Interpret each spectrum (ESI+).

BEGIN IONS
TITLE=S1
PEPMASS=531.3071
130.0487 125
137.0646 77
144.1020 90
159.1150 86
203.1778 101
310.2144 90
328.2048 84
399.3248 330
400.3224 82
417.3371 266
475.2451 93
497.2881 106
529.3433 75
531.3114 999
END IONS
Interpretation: Small ions: 130.0487 C5H8NO3+. Retention 396 s.

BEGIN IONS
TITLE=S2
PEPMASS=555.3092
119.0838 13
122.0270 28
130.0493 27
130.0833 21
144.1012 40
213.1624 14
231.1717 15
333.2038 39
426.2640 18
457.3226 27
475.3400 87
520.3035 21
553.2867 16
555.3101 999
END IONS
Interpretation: Losses from the precursor: HPO3 to 475.3400, C5H7NO3 to 426.2640. Small ions: 144.1012 C7H14NO2+, 130.0493 C5H8NO3+. Retention 397 s.

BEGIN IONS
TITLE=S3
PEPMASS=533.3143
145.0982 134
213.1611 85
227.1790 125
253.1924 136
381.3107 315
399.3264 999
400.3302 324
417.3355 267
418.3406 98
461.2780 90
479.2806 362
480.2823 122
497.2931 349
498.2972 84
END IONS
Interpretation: Losses from the precursor: 3 H2O to 479.2806. Tentatively 5b-Cyprinol sulfate, CC(CCCC(CO)COS(=O)(=O)O)C1CCC2C3C(O)CC4CC(O)CCC4(C)C3CC(O)C12C or a related isomer (C27H48O8S, [M+H]+). Class: Steroids and steroid derivatives. Estimated probability 0.66. Retention 398 s.

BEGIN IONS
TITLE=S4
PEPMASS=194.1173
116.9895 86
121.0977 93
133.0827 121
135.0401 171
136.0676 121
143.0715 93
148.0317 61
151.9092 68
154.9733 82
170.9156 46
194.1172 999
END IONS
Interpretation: Ion formula probably C11H16NO2+. Retention 398 s.

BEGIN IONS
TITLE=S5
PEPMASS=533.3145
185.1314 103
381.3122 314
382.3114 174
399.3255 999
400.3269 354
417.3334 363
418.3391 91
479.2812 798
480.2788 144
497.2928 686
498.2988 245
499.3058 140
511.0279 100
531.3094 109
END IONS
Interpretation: Losses from the precursor: 2 H2O to 497.2928, 3 H2O to 479.2812. Tentatively 5b-Cyprinol sulfate, CC(CCCC(CO)COS(=O)(=O)O)C1CCC2C3C(O)CC4CC(O)CCC4(C)C3CC(O)C12C or a related isomer (C27H48O8S, [M+H]+). Retention 399 s.

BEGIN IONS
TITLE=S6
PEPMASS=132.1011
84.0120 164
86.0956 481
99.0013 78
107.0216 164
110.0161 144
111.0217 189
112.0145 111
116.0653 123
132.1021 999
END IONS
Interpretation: Losses from the precursor: CH2O2 to 86.0956. The ion is C6H14NO2+. A better scan would help confirm this. Retention 400 s.

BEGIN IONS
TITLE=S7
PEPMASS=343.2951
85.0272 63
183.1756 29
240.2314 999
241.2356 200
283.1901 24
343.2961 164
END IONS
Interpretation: The ion is C19H39N2O3+. Class: Carboxylic acids and derivatives. A better scan would help confirm this. Estimated probability 0.98. Retention 407 s.

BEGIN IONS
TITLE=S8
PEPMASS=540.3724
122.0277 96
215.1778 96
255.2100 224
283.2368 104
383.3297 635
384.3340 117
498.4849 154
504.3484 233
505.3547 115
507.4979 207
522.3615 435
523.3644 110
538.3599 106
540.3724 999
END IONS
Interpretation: Losses from the precursor: H2O to 522.3615, 2 H2O to 504.3484. Retention 407 s.

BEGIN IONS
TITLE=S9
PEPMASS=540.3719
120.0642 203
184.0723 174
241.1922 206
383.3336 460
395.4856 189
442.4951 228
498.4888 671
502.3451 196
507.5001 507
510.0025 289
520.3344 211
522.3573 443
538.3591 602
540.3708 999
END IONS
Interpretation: Ion formula probably C30H54NO5S+. A better scan would help confirm this. Retention 408 s.

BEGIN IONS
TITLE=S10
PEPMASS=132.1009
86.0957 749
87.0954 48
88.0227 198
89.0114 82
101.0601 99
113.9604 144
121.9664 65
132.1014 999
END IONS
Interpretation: Losses from the precursor: CH2O2 to 86.0957. Small ions: 86.0957 C5H12N+. Retention 409 s.

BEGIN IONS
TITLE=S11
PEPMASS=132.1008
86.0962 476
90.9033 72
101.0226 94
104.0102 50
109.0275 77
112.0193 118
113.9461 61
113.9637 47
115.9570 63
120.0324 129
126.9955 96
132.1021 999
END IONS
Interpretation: Losses from the precursor: CH2O2 to 86.0962. Small ions: 86.0962 C5H12N+. Retention 411 s.

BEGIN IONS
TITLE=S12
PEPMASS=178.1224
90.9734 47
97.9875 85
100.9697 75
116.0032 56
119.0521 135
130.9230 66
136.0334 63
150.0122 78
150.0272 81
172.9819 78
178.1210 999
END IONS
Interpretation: Ion formula probably C11H16NO+. A better scan would help confirm this. Retention 413 s.

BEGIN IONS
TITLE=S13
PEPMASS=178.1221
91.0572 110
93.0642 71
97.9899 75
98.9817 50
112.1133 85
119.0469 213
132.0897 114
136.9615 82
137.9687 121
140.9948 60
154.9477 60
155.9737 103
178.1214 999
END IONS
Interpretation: Ion formula probably C11H16NO+. Retention 415 s.

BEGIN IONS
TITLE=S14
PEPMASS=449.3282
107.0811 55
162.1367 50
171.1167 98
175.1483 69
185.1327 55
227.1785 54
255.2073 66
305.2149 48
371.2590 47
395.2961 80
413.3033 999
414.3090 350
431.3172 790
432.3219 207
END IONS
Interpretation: Losses from the precursor: H2O to 431.3172. Small ions: 107.0811 C3H11N2O2+. Retention 416 s.

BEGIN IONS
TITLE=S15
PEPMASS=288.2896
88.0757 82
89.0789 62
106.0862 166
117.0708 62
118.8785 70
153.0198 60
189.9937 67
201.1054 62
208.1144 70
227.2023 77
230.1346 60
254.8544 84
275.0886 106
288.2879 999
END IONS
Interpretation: Ion formula probably C17H38NO2+. Retention 416 s.

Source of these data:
Organism or sample type: Mus musculus
Mass spectrometer: maXis
Project: CalTech murine model autism study
Keywords: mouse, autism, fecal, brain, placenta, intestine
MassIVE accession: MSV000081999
